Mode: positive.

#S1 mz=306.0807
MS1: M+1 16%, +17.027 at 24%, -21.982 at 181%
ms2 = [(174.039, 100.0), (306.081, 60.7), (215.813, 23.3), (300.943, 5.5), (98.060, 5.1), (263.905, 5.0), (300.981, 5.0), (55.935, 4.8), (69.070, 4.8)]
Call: [M+Na]+ of C10H13N5O5; probably Guanosine, Nc1nc2c(ncn2C2OC(CO)C(O)C2O)c(=O)[nH]1 or a near isomer. Likely class: Purine nucleosides. Retention 3.8 min. CE 40.
Structure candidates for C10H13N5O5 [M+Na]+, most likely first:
  Guanosine, Nc1nc2c(ncn2C2OC(CO)C(O)C2O)c(=O)[nH]1 (37%)
  other (63%)
Fragment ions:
  69.070 C5H9+
  98.060 C5H8NO+
  174.039 C5H5N5NaO+
  306.081 C10H13N5NaO5+ precursor

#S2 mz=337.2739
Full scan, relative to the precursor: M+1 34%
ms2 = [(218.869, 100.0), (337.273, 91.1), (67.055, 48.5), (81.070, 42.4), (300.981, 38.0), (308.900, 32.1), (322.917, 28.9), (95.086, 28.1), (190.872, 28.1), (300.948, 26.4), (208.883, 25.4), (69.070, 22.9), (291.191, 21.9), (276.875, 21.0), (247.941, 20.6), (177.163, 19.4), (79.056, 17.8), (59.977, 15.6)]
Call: The ion is C21H37O3+. This scan alone may not settle the call. Some main peaks are unassigned, so the spectrum may be mixed. Retention 3.7 min. CE 40.

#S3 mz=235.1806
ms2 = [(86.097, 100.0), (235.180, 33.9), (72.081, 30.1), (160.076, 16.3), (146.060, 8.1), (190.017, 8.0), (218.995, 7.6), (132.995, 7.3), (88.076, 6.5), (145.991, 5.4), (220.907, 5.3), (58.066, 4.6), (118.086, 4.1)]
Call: C14H23N2O+; most likely C14H22N2O as [M+H]+. No structure assigned. Likely class: Benzene and substituted derivatives. The spectrum may be mixed. Retention 3.8 min. CE 40.
Fragment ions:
  58.066 C3H8N+
  72.081 C4H10N+
  86.097 C5H12N+
  88.076 C4H10NO+
  235.180 C14H23N2O+ precursor

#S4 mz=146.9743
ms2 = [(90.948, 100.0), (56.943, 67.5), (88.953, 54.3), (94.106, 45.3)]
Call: Likely inorganic or metal-containing ion. The spectrum may be mixed. Retention 3.8 min. CE 40.

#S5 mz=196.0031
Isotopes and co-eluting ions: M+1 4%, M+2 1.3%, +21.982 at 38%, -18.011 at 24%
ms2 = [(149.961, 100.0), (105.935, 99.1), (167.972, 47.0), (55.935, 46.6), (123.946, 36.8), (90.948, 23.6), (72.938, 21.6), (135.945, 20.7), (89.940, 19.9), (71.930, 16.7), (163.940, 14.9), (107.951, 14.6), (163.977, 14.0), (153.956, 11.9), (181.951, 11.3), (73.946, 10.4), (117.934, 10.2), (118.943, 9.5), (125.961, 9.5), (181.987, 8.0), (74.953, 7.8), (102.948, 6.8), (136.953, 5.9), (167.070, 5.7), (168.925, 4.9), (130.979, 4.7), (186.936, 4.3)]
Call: Likely inorganic or metal-containing ion. Retention 3.8 min. CE 40.

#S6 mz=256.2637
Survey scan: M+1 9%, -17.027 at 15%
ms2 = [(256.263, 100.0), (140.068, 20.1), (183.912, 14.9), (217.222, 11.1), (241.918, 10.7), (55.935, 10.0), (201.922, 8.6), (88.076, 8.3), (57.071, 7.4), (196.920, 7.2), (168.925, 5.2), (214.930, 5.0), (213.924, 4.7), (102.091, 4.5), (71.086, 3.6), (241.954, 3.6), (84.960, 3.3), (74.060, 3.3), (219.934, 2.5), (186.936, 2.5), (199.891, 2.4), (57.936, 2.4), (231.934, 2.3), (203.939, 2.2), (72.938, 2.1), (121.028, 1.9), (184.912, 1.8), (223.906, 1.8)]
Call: C16H34NO+; most likely C16H33NO as [M+H]+. No structure assigned. Retention 3.7 min. CE 40.

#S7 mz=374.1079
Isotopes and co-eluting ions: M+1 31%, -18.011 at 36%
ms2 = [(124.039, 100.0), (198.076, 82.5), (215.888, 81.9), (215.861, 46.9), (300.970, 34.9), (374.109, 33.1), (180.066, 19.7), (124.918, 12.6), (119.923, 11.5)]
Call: Tentative composition C15H20NO10+. Retention 3.7 min. CE 40.
Structure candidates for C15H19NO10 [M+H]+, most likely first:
  HMBOA + O-HexA, COc1ccc2c(c1)OC(OC1OC(C(=O)O)C(O)C(O)C1O)C(O)N2 (13%)
  other (87%)
Fragment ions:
  124.039 C6H6NO2+
  180.066 C9H10NO3+
  198.076 C9H12NO4+
  374.109 C15H20NO10+ precursor

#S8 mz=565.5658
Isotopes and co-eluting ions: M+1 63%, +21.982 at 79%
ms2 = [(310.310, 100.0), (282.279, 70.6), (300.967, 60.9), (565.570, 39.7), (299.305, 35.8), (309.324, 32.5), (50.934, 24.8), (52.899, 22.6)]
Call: The ion is C36H73N2O2+. This scan alone may not settle the call. Retention 3.7 min. CE 40.

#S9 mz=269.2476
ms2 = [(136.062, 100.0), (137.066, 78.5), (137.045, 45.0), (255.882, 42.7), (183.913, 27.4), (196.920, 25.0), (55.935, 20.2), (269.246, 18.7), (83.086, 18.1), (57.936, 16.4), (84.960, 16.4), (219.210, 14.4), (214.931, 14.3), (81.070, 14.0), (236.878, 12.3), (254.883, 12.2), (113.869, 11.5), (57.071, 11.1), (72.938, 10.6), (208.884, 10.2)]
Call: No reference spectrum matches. No confident formula. By mass alone: 83.086 C6H11+, 81.070 C6H9+, 57.071 C4H9+. The spectrum may be mixed. Retention 3.8 min. CE 40.

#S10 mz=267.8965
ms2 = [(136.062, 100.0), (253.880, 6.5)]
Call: Likely inorganic or metal-containing ion. The spectrum may be mixed. Retention 3.7 min. CE 40.

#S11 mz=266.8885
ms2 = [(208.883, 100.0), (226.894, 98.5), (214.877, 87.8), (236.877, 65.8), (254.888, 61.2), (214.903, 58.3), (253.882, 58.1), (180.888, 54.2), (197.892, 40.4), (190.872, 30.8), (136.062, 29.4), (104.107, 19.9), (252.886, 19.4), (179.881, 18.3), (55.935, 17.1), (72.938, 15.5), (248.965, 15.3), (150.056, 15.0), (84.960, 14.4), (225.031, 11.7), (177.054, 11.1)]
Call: Likely inorganic or metal-containing ion. The spectrum may be mixed. Retention 3.7 min. CE 40.

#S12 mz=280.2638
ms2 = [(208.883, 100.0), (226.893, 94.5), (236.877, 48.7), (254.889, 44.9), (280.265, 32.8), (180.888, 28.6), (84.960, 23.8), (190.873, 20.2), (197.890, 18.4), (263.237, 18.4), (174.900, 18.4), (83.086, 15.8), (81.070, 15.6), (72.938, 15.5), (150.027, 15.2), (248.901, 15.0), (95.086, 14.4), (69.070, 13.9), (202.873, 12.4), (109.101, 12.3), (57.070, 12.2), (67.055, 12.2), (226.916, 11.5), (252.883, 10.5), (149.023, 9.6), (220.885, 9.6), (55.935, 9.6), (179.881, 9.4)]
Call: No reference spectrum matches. No confident formula. By mass alone: 109.101 C8H13+, 95.086 C7H11+, 83.086 C6H11+, 81.070 C6H9+, 69.070 C5H9+, 67.055 C5H7+, 57.070 C4H9+. The spectrum may be mixed. Retention 3.7 min. CE 40.

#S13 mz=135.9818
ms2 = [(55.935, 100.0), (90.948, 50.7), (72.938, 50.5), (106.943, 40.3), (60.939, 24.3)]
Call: Likely inorganic or metal-containing ion. The spectrum may be mixed. Retention 3.8 min. CE 40.

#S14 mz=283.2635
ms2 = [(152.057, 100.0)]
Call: Tentative composition C18H35O2+. This spectrum alone may not be enough to confirm it. Some main peaks are unassigned, so the spectrum may be mixed. The spectrum may be mixed. Retention 3.8 min. CE 40.

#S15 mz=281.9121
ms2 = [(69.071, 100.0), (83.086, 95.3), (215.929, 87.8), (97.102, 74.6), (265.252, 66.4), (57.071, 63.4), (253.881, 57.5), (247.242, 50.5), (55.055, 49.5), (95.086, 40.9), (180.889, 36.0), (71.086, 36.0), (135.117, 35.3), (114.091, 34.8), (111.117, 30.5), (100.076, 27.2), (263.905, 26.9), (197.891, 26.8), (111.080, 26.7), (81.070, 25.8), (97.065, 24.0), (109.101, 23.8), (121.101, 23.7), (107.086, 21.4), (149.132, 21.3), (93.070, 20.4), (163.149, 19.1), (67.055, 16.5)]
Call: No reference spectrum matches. No confident formula. Precursor loses C2H4 to 253.881. By mass alone: 81.070 C6H9+, 71.086 C5H11+, 69.071 C5H9+, 67.055 C5H7+, 57.071 C4H9+, 55.055 C4H7+. The spectrum may be mixed. Retention 3.7 min. CE 40.

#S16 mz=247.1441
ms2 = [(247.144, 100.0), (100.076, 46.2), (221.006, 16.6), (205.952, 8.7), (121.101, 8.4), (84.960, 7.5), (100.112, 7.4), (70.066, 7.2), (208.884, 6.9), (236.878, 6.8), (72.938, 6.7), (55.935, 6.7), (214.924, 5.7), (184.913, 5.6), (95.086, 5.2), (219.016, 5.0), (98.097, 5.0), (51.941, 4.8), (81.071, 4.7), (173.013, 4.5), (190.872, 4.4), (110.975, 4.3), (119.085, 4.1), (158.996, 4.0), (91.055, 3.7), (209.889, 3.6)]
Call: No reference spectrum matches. No confident formula. By mass alone: 121.101 C9H13+, 119.085 C9H11+, 100.112 C6H14N+, 100.076 C5H10NO+, 98.097 C6H12N+, 95.086 C7H11+, 91.055 C7H7+, 81.071 C6H9+, 70.066 C4H8N+. Possible markers: 70.066 (proline immonium). The spectrum may be mixed. Retention 3.7 min. CE 40.

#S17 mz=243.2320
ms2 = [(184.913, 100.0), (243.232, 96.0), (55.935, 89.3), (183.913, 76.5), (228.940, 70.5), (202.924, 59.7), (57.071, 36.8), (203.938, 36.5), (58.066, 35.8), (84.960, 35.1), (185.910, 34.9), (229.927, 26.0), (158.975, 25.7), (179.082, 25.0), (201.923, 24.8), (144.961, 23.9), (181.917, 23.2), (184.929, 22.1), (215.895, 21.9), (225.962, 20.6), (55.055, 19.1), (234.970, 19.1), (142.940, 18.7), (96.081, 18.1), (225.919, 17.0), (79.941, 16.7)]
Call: Likely inorganic or metal-containing ion. The spectrum may be mixed. Retention 3.8 min. CE 40.

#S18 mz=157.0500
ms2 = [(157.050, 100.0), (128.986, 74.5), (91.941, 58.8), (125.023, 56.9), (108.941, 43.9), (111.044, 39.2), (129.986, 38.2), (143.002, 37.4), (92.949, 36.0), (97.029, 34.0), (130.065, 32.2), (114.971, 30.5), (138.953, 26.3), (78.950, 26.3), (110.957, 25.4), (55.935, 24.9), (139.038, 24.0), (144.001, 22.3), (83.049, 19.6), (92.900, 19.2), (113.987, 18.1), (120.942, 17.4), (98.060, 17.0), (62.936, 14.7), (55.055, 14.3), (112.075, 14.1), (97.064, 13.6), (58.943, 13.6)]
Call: Tentative composition C7H9O4+. This scan alone may not settle the call. Some main peaks are unassigned, so the spectrum may be mixed. The spectrum may be mixed. Retention 3.7 min. CE 40.

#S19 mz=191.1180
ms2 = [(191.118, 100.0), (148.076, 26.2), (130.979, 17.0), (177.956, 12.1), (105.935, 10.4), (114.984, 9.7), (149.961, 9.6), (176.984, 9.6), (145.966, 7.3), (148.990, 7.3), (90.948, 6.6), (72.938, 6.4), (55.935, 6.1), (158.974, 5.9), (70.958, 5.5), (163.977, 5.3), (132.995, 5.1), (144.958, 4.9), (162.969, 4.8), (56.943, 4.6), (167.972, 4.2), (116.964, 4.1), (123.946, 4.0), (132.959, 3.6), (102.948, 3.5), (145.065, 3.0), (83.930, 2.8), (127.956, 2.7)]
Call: Likely inorganic or metal-containing ion. The spectrum may be mixed. Retention 3.8 min. CE 40.

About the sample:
Species: Triticum aestivum
Acquired on: Thermo Q Exactive HF-X Orbitrap
Material: grain
Extract: 80% methanol
Method: positive polarity, C18
Strain: Zhengmai 7698
Sample: cultivar: ZM7698; chromatography: Reversed phase; Thermo Hypersil GOLD C18 (100 x 2.1mm, 1.9um)
Title: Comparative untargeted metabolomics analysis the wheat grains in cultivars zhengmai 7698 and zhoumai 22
